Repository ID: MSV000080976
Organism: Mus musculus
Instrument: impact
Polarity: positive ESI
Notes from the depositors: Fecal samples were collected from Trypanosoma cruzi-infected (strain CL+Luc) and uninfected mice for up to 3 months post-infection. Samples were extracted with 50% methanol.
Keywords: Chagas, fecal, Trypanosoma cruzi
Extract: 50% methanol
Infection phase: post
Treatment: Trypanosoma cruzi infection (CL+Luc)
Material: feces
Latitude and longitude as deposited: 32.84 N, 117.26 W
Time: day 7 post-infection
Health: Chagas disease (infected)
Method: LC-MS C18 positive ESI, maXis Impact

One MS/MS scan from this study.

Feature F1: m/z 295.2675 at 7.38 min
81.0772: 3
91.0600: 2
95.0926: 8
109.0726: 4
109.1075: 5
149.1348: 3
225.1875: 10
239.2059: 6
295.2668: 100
Tentative composition C19H35O2+. A better scan would help confirm this.
